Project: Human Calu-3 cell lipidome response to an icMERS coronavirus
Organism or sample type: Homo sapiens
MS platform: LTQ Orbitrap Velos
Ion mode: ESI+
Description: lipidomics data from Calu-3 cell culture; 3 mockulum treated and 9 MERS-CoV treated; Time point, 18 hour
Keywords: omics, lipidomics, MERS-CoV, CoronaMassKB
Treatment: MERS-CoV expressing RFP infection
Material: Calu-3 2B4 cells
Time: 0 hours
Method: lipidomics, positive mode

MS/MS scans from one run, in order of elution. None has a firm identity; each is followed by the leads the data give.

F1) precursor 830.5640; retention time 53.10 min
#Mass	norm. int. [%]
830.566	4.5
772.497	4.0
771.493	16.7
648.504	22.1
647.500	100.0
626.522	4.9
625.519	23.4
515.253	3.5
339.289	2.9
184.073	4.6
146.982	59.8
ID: Ion C46H82NNaO8P+, likely [M+Na]+ of C46H82NO8P; structure open.
Annotated peaks: 830.566 C46H82NNaO8P+ precursor | 771.493 C43H73NaO8P+ | 146.982 C2H5NaO4P+

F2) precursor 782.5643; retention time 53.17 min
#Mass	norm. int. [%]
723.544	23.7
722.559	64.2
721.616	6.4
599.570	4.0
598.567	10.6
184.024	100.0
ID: Likely the lipid PC 36:4 (C44H80NO8P, [M+H]+). This scan alone may not settle the call.
Annotated peaks: 722.559 C43H79O6P+• | 184.024 C7H6NO5+

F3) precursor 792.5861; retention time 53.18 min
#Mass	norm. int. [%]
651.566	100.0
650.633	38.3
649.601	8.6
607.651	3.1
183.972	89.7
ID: Tentative composition C46H83NO7P+. This scan alone may not settle the call. Some main peaks are unassigned, so the spectrum may be mixed.

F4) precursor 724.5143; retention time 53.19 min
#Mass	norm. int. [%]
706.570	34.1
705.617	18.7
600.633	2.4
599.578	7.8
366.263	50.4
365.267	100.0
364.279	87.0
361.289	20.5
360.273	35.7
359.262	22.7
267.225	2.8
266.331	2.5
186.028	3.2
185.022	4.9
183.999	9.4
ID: Tentative composition C41H73NO7P+. The selected precursor is its M+2 isotope peak.

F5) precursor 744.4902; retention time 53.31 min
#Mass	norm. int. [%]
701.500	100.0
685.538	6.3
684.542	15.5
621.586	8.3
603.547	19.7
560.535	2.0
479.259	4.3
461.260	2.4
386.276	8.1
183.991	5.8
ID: The ion is C41H72NNaO7P+. This scan alone may not settle the call. Some main peaks are unassigned, so the spectrum may be mixed.

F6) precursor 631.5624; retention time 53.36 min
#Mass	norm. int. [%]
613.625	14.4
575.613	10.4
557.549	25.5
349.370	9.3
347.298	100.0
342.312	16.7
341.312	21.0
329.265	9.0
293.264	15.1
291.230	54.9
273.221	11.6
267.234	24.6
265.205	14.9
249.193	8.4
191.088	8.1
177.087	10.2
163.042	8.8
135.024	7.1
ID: The ion is C41H75O4+. This scan alone may not settle the call.

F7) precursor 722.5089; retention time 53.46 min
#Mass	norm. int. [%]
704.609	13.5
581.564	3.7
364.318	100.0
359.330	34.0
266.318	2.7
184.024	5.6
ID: The ion is C41H73NO7P+. This scan alone may not settle the call.

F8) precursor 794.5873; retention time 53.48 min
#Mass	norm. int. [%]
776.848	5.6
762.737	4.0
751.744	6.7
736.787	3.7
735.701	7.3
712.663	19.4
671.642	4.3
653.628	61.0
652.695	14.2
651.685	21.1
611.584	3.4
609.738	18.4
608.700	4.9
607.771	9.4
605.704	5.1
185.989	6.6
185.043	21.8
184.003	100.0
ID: Tentative composition C42H85NO10P+. This scan alone may not settle the call.

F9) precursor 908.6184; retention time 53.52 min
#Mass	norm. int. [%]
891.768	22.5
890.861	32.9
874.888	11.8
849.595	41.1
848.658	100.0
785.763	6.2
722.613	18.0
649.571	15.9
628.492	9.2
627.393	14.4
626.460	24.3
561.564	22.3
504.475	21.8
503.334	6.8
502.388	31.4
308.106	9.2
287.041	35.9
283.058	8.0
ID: Tentative composition C47H91NO13P+. This scan alone may not settle the call.

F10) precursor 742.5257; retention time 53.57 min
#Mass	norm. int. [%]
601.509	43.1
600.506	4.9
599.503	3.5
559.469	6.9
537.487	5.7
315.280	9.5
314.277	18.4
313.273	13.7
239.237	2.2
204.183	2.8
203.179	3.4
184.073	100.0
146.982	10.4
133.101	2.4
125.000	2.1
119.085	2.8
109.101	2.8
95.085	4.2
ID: Tentative composition C41H75NO8P+. The selected precursor is its M+2 isotope peak.

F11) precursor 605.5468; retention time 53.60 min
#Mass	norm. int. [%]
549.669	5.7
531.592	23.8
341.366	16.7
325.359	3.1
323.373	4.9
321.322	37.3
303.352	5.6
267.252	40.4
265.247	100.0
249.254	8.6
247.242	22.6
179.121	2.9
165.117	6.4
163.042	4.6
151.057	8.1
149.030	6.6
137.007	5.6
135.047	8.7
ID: Tentative composition C39H73O4+.

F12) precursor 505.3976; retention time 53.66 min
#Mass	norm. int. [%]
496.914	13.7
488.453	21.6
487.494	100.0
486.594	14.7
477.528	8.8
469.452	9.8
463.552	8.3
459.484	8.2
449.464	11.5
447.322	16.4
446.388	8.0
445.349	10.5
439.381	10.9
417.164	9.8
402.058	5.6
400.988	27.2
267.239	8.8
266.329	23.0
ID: Tentative composition C30H53N2O4+. This scan alone may not settle the call.

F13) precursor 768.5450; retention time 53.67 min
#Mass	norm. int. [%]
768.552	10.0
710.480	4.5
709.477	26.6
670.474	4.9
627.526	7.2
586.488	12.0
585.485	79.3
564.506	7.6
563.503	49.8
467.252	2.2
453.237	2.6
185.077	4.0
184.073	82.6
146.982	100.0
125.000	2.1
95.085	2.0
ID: Tentative composition C41H80NNaO8P+. Likely class: Glycerophospholipids.
Annotated peaks: 768.552 C41H80NNaO8P+ precursor | 709.477 C38H71NaO8P+ | 670.474 C35H70NNaO7P+ | 563.503 C36H67O4+ | 146.982 C2H5NaO4P+

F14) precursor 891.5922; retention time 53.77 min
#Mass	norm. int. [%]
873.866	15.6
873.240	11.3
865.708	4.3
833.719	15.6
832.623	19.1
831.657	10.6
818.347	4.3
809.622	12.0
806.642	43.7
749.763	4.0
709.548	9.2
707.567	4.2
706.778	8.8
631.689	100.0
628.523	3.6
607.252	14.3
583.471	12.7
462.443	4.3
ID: Tentative composition C47H88O13P+. This ion alone may not settle the call. Some main peaks are unassigned, so the spectrum may be mixed.

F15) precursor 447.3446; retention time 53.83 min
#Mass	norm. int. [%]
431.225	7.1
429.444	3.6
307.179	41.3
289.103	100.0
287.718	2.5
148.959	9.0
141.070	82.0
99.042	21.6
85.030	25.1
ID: Tentative composition C28H47O4+. This scan alone may not settle the call. Some main peaks are unassigned, so the spectrum may be mixed.

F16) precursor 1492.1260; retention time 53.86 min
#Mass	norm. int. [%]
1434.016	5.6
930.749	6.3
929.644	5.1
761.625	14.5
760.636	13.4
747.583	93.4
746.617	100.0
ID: Tentative composition C82H161N2O16P2+. This ion alone may not settle the call. Some main peaks are unassigned, so the spectrum may be mixed.

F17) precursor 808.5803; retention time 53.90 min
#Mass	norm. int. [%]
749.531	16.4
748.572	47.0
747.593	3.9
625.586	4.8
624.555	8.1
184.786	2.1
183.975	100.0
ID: Ion C46H83NO8P+, likely [M+H]+ of C46H82NO8P; structure open. This scan alone may not settle the call.
Annotated peaks: 749.531 C43H76NO7P+• | 624.555 C38H74NO5+

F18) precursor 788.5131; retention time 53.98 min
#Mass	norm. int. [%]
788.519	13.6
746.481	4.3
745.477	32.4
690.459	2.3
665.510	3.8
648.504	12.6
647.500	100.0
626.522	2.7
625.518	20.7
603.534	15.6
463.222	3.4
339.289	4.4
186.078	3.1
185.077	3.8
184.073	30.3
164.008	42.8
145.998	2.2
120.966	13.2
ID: Tentative composition C43H76NNaO8P+.
Annotated peaks: 788.519 C43H76NNaO8P+ precursor | 745.477 C41H71NaO8P+ | 339.289 C21H39O3+ | 164.008 C2H8NNaO4P+

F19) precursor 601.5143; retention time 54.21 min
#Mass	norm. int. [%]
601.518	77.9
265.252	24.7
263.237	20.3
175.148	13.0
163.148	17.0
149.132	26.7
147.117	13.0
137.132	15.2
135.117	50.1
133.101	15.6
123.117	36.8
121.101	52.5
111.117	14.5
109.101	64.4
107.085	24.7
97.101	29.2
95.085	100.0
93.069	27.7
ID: Ion C39H69O4+, likely [M+H-H2O]+ of C39H70O5; structure open.
Annotated peaks: 601.518 C39H69O4+ precursor | 265.252 C18H33O+ | 263.237 C18H31O+ | 175.148 C13H19+ | 163.148 C12H19+ | 149.132 C11H17+ | 147.117 C11H15+ | 137.132 C10H17+ | 135.117 C10H15+ | 133.101 C10H13+ | 123.117 C9H15+ | 121.101 C9H13+ | 111.117 C8H15+ | 109.101 C8H13+ | 107.085 C8H11+ | 97.101 C7H13+ | 95.085 C7H11+ | 93.069 C7H9+

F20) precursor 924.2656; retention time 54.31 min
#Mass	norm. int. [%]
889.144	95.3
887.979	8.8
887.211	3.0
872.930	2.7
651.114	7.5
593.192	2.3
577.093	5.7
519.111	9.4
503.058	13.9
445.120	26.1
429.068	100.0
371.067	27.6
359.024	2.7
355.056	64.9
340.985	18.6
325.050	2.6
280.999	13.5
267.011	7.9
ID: Likely siloxane background ion. This scan alone may not settle the call.

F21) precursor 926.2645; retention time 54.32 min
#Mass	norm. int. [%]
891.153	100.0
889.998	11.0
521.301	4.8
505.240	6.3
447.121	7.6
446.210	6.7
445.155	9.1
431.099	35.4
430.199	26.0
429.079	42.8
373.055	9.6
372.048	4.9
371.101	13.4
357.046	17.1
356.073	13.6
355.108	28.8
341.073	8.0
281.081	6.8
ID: Likely siloxane background ion. This scan alone may not settle the call.

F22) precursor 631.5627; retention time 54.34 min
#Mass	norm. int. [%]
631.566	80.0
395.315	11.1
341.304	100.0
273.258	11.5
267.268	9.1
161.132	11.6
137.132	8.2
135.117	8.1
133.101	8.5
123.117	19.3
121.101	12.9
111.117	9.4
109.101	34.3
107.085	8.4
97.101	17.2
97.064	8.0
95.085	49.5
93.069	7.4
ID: Ion C41H75O4+, likely [M+H-H2O]+ of C41H76O5; structure open. Likely class: Glycerolipids.
Annotated peaks: 631.566 C41H75O4+ precursor | 395.315 C24H43O4+ | 341.304 C21H41O3+ | 273.258 C20H33+ | 267.268 C18H35O+ | 161.132 C12H17+ | 137.132 C10H17+ | 135.117 C10H15+ | 133.101 C10H13+ | 123.117 C9H15+ | 121.101 C9H13+ | 111.117 C8H15+ | 109.101 C8H13+ | 107.085 C8H11+ | 97.101 C7H13+ | 97.064 C6H9O+ | 95.085 C7H11+ | 93.069 C7H9+

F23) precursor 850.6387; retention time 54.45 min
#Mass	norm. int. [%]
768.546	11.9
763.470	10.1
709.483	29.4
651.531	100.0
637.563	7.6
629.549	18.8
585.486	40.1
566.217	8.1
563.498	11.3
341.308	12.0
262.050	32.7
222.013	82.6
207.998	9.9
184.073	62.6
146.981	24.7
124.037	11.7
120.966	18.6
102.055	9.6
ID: Small ions: 102.055 C4H8NO2+.

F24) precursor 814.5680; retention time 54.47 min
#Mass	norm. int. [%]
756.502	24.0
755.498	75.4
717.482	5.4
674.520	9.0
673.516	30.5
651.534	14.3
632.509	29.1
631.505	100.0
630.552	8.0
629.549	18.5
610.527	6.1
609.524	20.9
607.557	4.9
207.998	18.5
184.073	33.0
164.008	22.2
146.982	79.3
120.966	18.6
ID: Likely the lipid PC O-38:6 (C46H82NO7P, [M+Na]+).
Annotated peaks: 755.498 C43H73NaO7P+ | 207.998 C3H8NNaO6P+ | 164.008 C2H8NNaO4P+ | 146.982 C2H5NaO4P+

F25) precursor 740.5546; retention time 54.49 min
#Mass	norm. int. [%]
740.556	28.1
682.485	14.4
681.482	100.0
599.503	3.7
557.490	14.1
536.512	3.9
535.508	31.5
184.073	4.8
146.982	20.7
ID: A weak lead: PC O-32:1, C40H80NO7P, [M+Na]+.
Annotated peaks: 740.556 C40H80NNaO7P+ precursor | 681.482 C37H71NaO7P+ | 535.508 C35H67O3+ | 146.982 C2H5NaO4P+
